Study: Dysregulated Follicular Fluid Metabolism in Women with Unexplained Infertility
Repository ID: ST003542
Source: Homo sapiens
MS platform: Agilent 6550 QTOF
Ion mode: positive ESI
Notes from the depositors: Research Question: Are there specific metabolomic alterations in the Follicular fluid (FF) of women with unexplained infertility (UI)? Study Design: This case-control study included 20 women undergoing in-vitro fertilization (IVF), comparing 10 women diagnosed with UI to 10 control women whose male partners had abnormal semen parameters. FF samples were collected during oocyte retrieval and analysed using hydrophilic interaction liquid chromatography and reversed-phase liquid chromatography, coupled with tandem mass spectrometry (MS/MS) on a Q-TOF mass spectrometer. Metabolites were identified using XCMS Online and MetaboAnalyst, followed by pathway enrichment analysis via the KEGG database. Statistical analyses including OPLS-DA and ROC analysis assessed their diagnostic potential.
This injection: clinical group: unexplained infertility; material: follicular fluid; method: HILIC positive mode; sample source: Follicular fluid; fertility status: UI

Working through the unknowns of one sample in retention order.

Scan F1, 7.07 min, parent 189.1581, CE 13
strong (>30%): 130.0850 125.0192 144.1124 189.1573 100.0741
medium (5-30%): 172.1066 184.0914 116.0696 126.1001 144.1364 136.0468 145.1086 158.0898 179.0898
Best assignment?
Ion formula probably C9H21N2O2+. This scan alone may not settle the call.
Peak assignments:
189.1573: precursor
144.1364: C8H18NO+ (loss of CH3NO)
130.0850: C6H12NO2+ (loss of C3H9N)
116.0696: C5H10NO2+ (loss of C4H11N)
100.0741: C5H10NO+ (loss of C4H11NO)

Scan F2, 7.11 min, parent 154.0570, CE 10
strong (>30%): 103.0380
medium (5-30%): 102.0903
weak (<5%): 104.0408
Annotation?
Ion formula C4H9N3NaO2+; adduct and structure open. This ion alone may not settle the call.

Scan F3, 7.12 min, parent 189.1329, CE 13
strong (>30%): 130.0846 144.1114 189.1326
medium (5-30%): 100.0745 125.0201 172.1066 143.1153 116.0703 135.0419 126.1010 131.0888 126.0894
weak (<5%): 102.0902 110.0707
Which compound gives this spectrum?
C7H17N4O2+; most likely C7H16N4O2 as [M+H]+. No structure assigned. The spectrum may be mixed.
Peak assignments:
189.1326: precursor
172.1066: C7H14N3O2+ (loss of NH3)
144.1114: C6H14N3O+ (loss of CH3NO)
130.0846: C6H12NO2+ (loss of CH5N3)
126.1010: C6H12N3+ (loss of CH5NO2)
116.0703: C5H10NO2+ (loss of C2H7N3)
110.0707: C5H8N3+ (loss of C2H9NO2)
102.0902: C5H12NO+ (loss of C2H5N3O)
100.0745: C5H10NO+ (loss of C2H7N3O)

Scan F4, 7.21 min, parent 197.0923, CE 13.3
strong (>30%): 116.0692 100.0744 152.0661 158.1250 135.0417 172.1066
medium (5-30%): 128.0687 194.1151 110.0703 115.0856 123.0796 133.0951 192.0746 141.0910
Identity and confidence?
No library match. No confident formula. By mass alone: 133.0951 C5H13N2O2+, 123.0796 C8H11O+, 116.0692 C5H10NO2+, 115.0856 C5H11N2O+.

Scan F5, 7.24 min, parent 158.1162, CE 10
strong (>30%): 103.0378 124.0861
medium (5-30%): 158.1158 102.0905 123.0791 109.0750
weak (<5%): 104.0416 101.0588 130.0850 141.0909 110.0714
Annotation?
Ion formula probably C8H16NO2+. Possibly formed in the source. Some main peaks are unassigned, so the spectrum may be mixed.

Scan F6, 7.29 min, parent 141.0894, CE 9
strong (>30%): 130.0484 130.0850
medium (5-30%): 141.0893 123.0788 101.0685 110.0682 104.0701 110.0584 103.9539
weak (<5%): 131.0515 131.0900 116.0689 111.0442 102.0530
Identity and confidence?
Ion formula probably C8H13O2+. Possibly formed in the source. Some main peaks are unassigned, so the spectrum may be mixed.

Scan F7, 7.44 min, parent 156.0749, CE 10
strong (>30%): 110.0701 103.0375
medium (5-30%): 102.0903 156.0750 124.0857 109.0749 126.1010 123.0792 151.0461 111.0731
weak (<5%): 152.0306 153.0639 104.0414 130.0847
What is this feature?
[M+H]+ of C6H9N3O2, probably histidine, NC(Cc1c[nH]cn1)C(=O)O.
Peak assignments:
156.0750: precursor
110.0701: C5H8N3+ histidine immonium
Ranked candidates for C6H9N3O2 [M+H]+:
histidine, NC(Cc1c[nH]cn1)C(=O)O (0.78)
something else (0.22)

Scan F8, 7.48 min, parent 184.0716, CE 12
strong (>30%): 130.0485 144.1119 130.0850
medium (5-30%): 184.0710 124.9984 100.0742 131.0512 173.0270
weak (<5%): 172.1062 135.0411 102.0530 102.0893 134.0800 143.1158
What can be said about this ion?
Ion formula probably C5H15NO4P+. Possibly formed in the source.
